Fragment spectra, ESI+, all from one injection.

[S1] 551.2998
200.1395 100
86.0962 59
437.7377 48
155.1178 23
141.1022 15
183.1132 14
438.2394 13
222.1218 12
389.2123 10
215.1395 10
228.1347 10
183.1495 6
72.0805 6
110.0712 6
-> By mass alone: 155.1178 C8H15N2O+, 141.1022 C7H13N2O+, 110.0712 C5H8N3+, 86.0962 C5H12N+, 72.0805 C4H10N+. Often a marker: 86.0962 (leucine or isoleucine immonium); isomers are possible. It comes off at 4.5 min.

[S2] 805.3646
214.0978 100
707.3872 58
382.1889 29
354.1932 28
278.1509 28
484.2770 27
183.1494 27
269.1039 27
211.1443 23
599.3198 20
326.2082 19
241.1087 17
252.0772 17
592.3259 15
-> Losses from the precursor: H3PO4 to 707.3872. It comes off at 4.5 min.

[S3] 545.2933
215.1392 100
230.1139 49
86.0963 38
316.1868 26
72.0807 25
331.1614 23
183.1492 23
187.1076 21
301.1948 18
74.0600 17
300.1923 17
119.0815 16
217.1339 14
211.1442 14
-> By mass alone: 119.0815 C4H11N2O2+, 86.0963 C5H12N+, 74.0600 C3H8NO+, 72.0807 C4H10N+. Often a marker: 86.0963 (leucine or isoleucine immonium); isomers are possible. Tentative formulas, best first: C23H41N6O9+ 0.15. It comes off at 4.5 min.

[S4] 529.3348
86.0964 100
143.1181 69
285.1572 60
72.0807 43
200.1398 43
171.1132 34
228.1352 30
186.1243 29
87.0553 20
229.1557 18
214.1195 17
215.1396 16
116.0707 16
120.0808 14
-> C24H45N6O7+; most likely C24H44N6O7 as [M+H]+. No structure assigned. It comes off at 4.6 min.
Assigned peaks: 229.1557 C11H21N2O3+ | 228.1352 C10H18N3O3+ | 215.1396 C10H19N2O3+ | 214.1195 C9H16N3O3+ | 200.1398 C9H18N3O2+ | 186.1243 C8H16N3O2+ | 171.1132 C8H15N2O2+ | 143.1181 C7H15N2O+ | 120.0808 C8H10N+ | 116.0707 C5H10NO2+ | 87.0553 C3H7N2O+ | 86.0964 C5H12N+ | 72.0807 C4H10N+

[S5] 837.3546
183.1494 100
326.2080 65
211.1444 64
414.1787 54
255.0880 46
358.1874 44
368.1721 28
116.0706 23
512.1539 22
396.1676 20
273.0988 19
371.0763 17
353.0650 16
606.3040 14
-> By mass alone: 116.0706 C5H10NO2+. It comes off at 4.6 min.

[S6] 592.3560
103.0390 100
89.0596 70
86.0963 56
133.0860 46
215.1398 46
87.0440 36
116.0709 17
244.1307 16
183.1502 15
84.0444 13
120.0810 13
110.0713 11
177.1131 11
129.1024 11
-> The ion is C25H54NO14+. A better scan would help confirm this. It comes off at 4.6 min.
Assigned peaks: 177.1131 C8H17O4+ | 103.0390 C4H7O3+ | 89.0596 C4H9O2+ | 87.0440 C4H7O2+

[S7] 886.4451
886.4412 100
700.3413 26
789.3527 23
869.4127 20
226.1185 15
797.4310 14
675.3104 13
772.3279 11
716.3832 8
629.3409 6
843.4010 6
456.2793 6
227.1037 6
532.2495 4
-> Ion formula probably C43H61N9NaO10+. This ion alone may not settle the call. It comes off at 4.7 min.
Assigned peaks: 886.4412 precursor | 869.4127 C43H58N8NaO10+ | 843.4010 C41H56N8NaO10+ | 772.3279 C37H47N7NaO10+ | 226.1185 C10H16N3O3+

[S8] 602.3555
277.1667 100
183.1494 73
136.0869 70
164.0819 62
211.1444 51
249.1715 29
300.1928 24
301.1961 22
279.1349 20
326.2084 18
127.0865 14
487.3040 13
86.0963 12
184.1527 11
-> By mass alone: 136.0869 C7H10N3+, 127.0865 C6H11N2O+, 86.0963 C5H12N+. It comes off at 4.7 min.

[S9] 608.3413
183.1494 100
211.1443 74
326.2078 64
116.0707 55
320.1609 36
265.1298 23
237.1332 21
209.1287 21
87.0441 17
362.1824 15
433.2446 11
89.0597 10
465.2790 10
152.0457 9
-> C28H46N7O8+; most likely C28H45N7O8 as [M+H]+. No structure assigned. It comes off at 4.7 min.
Assigned peaks: 433.2446 C22H33N4O5+ | 265.1298 C12H17N4O3+ | 237.1332 C10H21O6+ | 211.1443 C11H19N2O2+ | 209.1287 C11H17N2O2+ | 183.1494 C10H19N2O+ | 152.0457 C6H6N3O2+ | 116.0707 C5H10NO2+ | 87.0441 C4H7O2+

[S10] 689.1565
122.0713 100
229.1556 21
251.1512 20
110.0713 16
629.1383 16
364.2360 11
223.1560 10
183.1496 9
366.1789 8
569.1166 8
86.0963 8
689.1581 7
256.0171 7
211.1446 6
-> By mass alone: 122.0713 C6H8N3+, 110.0713 C5H8N3+, 86.0963 C5H12N+. Often a marker: 110.0713 (histidine immonium); isomers are possible. Tentative formulas, best first: C22H34N4O19P+ 0.27. It comes off at 4.7 min.

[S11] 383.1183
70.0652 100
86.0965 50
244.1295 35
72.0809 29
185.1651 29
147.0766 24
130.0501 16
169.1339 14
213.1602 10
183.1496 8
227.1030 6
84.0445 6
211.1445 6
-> By mass alone: 169.1339 C9H17N2O+, 147.0766 C5H11N2O3+, 130.0501 C5H8NO3+, 86.0965 C5H12N+, 84.0445 C4H6NO+, 72.0809 C4H10N+, 70.0652 C4H8N+. Often a marker: 86.0965 (leucine or isoleucine immonium), 70.0652 (proline immonium); isomers are possible. It comes off at 4.8 min.

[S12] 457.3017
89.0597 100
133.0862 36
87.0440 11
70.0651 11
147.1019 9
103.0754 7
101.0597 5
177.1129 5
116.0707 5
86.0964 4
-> By mass alone: 147.1019 C7H15O3+, 103.0754 C5H11O2+, 101.0597 C5H9O2+, 89.0597 C4H9O2+, 87.0440 C4H7O2+, 70.0651 C4H8N+. Often a marker: 89.0597 (polyethylene glycol unit); isomers are possible. Tentative formulas, best first: C22H41N4O6+ 0.14. It comes off at 4.9 min.

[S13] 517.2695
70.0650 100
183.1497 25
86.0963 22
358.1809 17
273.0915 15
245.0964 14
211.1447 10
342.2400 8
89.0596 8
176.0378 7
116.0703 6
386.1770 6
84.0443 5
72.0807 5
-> By mass alone: 116.0703 C5H10NO2+, 89.0596 C4H9O2+, 86.0963 C5H12N+, 84.0443 C4H6NO+, 70.0650 C4H8N+. Often a marker: 86.0963 (leucine or isoleucine immonium), 70.0650 (proline immonium); isomers are possible. It comes off at 4.9 min.

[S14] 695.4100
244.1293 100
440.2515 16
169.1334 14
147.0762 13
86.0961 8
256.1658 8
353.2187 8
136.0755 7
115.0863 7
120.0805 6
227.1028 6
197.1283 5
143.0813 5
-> [M+H]+ of C32H54N8O9; a weak lead is CC(C)CC(NC(=O)C(C)NC(=O)C1CCCN1C(=O)C(C)NC(=O)C(N)C(C)C)C(=O)N1CCCC1C(=O)NC(CCC(N)=O)C(=O)O or something close to it. It comes off at 5.0 min.
Assigned peaks: 440.2515 C20H34N5O6+ | 256.1658 C12H22N3O3+ | 227.1028 C10H15N2O4+ | 197.1283 C10H17N2O2+ | 169.1334 C9H17N2O+ | 147.0762 C5H11N2O3+ | 143.0813 C6H11N2O2+ | 136.0755 C8H10NO+ | 120.0805 C8H10N+ | 115.0863 C5H11N2O+ | 86.0961 C5H12N+

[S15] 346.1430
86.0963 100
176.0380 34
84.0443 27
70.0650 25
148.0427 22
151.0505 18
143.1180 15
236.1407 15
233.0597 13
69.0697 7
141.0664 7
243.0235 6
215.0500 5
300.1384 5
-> By mass alone: 143.1180 C7H15N2O+, 86.0963 C5H12N+, 84.0443 C4H6NO+, 70.0650 C4H8N+, 69.0697 C5H9+. Often a marker: 86.0963 (leucine or isoleucine immonium), 84.0443 (glutamate or glutamine fragment), 70.0650 (proline immonium); isomers are possible. Tentative formulas, best first: C14H24N3O5S+ 0.48. It comes off at 5.0 min.

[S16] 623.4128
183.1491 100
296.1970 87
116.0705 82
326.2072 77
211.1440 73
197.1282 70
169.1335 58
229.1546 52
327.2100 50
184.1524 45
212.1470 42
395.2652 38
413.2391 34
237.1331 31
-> C31H55N6O7+; most likely C31H54N6O7 as [M+H]+. No structure assigned. A better scan would help confirm this. It comes off at 5.0 min.
Assigned peaks: 413.2391 C19H33N4O6+ | 395.2652 C20H35N4O4+ | 327.2100 C25H27+ | 326.2072 C16H28N3O4+ | 296.1970 C15H26N3O3+ | 237.1331 C10H21O6+ | 229.1546 C11H21N2O3+ | 211.1440 C11H19N2O2+ | 197.1282 C10H17N2O2+ | 183.1491 C10H19N2O+ | 169.1335 C9H17N2O+ | 116.0705 C5H10NO2+

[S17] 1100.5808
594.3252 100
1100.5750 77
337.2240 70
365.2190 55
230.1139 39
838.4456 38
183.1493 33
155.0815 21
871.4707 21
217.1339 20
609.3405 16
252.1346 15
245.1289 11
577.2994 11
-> The ion is C55H78N11O13+. It comes off at 5.1 min.
Assigned peaks: 1100.5750 precursor | 337.2240 C17H29N4O3+ | 252.1346 C12H18N3O3+ | 245.1289 C14H17N2O2+ | 217.1339 C13H17N2O+ | 183.1493 C10H19N2O+ | 155.0815 C7H11N2O2+

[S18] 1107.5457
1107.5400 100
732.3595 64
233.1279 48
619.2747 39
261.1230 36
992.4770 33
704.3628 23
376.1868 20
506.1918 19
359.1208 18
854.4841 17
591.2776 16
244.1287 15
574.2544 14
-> Ion formula probably C53H75N10O16+. It comes off at 5.2 min.
Assigned peaks: 1107.5400 precursor | 261.1230 C14H17N2O3+ | 244.1287 C10H18N3O4+ | 233.1279 C13H17N2O2+

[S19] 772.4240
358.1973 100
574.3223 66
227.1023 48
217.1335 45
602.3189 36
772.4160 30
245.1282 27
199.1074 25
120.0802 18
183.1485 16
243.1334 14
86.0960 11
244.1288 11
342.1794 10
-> C38H58N7O10+; most likely C38H57N7O10 as [M+H]+. No structure assigned. It comes off at 5.3 min.
Assigned peaks: 772.4160 precursor | 602.3189 C30H44N5O8+ | 245.1282 C14H17N2O2+ | 244.1288 C10H18N3O4+ | 243.1334 C11H19N2O4+ | 227.1023 C10H15N2O4+ | 217.1335 C13H17N2O+ | 199.1074 C9H15N2O3+ | 183.1485 C10H19N2O+ | 120.0802 C8H10N+ | 86.0960 C5H12N+

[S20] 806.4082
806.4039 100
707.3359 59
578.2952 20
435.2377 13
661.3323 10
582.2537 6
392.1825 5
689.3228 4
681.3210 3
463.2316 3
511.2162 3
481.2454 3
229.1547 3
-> The ion is C41H56N7O10+. A better scan would help confirm this. It comes off at 5.3 min.

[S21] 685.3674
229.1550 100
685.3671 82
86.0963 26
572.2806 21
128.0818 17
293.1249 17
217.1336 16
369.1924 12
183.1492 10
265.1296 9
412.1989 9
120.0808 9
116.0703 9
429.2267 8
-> By mass alone: 128.0818 C5H10N3O+, 120.0808 C8H10N+, 116.0703 C5H10NO2+, 86.0963 C5H12N+. Often a marker: 86.0963 (leucine or isoleucine immonium); isomers are possible. It comes off at 5.4 min.

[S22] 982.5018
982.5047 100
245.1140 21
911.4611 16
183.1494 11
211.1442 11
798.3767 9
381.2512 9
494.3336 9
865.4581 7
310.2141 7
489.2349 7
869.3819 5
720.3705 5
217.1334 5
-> C49H69N9NaO11+; most likely C49H69N9O11 as [M+Na]+. No structure assigned. This ion alone may not settle the call. It comes off at 5.4 min.
Assigned peaks: 982.5047 precursor | 911.4611 C46H64N8NaO10+ | 869.3819 C42H54N8NaO11+ | 217.1334 C13H17N2O+ | 211.1442 C11H19N2O2+ | 183.1494 C10H19N2O+

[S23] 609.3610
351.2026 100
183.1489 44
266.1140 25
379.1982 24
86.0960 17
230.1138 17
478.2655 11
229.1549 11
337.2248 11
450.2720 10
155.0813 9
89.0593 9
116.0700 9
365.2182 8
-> C29H49N6O8+; most likely C29H48N6O8 as [M+H]+. No structure assigned. It comes off at 5.5 min.
Assigned peaks: 478.2655 C23H36N5O6+ | 450.2720 C22H36N5O5+ | 379.1982 C18H27N4O5+ | 266.1140 C12H16N3O4+ | 230.1138 C9H16N3O4+ | 229.1549 C11H21N2O3+ | 183.1489 C10H19N2O+ | 155.0813 C7H11N2O2+ | 116.0700 C5H10NO2+ | 86.0960 C5H12N+

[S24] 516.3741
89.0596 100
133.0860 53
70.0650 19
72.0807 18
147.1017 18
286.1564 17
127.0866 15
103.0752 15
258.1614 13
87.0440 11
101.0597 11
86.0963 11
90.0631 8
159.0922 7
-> C24H54NO10+; most likely C24H50O10 as [M+NH4]+. No structure assigned. It comes off at 5.5 min.
Assigned peaks: 258.1614 C17H22O2+• | 147.1017 C7H15O3+ | 103.0752 C5H11O2+ | 101.0597 C5H9O2+ | 89.0596 C4H9O2+ | 87.0440 C4H7O2+

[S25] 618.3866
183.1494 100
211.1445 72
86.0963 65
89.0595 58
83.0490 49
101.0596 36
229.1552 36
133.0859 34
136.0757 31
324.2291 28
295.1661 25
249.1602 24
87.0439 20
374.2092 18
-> [M+H]+ of C32H51N5O7; a weak lead is CCC(C)C(N)C(=O)N1CCCC1C(=O)NC(Cc1ccc(O)cc1)C(=O)NC(C(=O)NC(CC(C)C)C(=O)O)C(C)CC or something close to it. It comes off at 5.5 min.
Assigned peaks: 324.2291 C17H30N3O3+ | 295.1661 C15H23N2O4+ | 249.1602 C14H21N2O2+ | 229.1552 C11H21N2O3+ | 211.1445 C11H19N2O2+ | 183.1494 C10H19N2O+ | 136.0757 C8H10NO+ | 101.0596 C5H9O2+ | 87.0439 C4H7O2+ | 86.0963 C5H12N+ | 83.0490 C5H7O+

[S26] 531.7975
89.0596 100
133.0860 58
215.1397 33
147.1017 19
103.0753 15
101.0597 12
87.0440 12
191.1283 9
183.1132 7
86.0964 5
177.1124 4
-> By mass alone: 147.1017 C7H15O3+, 103.0753 C5H11O2+, 101.0597 C5H9O2+, 89.0596 C4H9O2+, 87.0440 C4H7O2+, 86.0964 C5H12N+. Often a marker: 89.0596 (polyethylene glycol unit); isomers are possible. It comes off at 5.5 min.

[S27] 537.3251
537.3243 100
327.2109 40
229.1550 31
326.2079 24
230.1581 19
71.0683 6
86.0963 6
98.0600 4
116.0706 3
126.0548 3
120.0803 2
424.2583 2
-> By mass alone: 120.0803 C8H10N+, 116.0706 C5H10NO2+, 98.0600 C5H8NO+, 86.0963 C5H12N+. It comes off at 5.6 min.

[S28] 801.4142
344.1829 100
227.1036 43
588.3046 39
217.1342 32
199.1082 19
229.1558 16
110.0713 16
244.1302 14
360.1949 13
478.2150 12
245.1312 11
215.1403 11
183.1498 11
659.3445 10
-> C38H57N8O11+; most likely C38H56N8O11 as [M+H]+. No structure assigned. It comes off at 5.6 min.
Assigned peaks: 478.2150 C18H32N5O10+ | 229.1558 C11H21N2O3+ | 217.1342 C13H17N2O+ | 199.1082 C9H15N2O3+ | 183.1498 C10H19N2O+ | 110.0713 C5H8N3+
Chance of each structure for C38H56N8O11 [M+H]+: CC(N)C(=O)NC(C)C(=O)NC(C)C(=O)N1CCCC1C(=O)NC(Cc1ccccc1)C(=O)N1CCCC1C(=O)NC(CCC(=O)O)C(=O)NC(C(=O)O)C(C)C (in silico), p=10% | something else, p=90%

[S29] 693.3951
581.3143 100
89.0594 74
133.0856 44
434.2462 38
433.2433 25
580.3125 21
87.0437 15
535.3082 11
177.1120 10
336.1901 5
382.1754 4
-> C35H54N6NaO7+; most likely C35H54N6O7 as [M+Na]+. No structure assigned. This ion alone may not settle the call. It comes off at 5.6 min.
Assigned peaks: 336.1901 C15H27N3NaO4+ | 87.0437 C4H7O2+

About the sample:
Organism: Escherichia coli
MS platform: Orbitrap ID-X
This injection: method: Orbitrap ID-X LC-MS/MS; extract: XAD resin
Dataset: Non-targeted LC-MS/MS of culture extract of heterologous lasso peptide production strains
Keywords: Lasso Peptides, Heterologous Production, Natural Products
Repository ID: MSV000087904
